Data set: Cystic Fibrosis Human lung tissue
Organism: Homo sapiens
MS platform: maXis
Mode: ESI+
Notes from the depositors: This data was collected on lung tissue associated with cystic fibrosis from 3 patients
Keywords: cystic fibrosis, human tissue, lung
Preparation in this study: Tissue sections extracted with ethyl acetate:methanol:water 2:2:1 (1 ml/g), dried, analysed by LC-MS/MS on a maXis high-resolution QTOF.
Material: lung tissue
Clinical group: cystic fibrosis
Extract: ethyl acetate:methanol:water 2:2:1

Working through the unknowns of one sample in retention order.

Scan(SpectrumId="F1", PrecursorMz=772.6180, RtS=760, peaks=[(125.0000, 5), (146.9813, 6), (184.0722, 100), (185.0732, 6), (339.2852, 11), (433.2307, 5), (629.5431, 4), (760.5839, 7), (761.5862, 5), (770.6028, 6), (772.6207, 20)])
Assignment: Tentatively the lipid PC O-36:2 (C44H86NO7P, [M+H]+). This scan alone may not settle the call. Estimated probability 0.62.
Peak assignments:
- 433.2307 C21H38O7P+
- 772.6207 C44H87NO7P+ precursor

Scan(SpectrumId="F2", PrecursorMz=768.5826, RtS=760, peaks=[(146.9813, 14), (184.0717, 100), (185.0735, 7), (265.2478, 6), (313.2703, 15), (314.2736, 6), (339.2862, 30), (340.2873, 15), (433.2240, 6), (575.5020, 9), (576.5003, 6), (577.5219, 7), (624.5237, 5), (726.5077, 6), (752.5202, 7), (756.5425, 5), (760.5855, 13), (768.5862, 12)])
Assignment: Probably PC O-36:4, C44H82NO7P, as [M+H]+. This scan alone may not settle the call. Estimated probability 0.81.
Peak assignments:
- 313.2703 C19H37O3+
- 339.2862 C21H39O3+
- 575.5020 C37H67O4+
- 576.5003 C36H66NO4+
- 577.5219 C37H69O4+
- 768.5862 C44H83NO7P+ precursor

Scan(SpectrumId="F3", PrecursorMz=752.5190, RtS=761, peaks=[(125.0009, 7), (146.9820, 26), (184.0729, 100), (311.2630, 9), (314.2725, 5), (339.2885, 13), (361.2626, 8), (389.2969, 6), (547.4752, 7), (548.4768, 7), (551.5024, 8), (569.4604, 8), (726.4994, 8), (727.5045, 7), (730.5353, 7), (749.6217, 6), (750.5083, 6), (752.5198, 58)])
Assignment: C42H75NO8P+; most likely C42H74NO8P as [M+H]+. No structure assigned. Estimated probability 0.78.
Peak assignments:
- 339.2885 C21H39O3+
- 547.4752 C35H63O4+
- 551.5024 C35H67O4+
- 569.4604 C37H61O4+
- 726.4994 C40H73NO8P+ (C2H2 lost)
- 752.5198 C42H75NO8P+ precursor
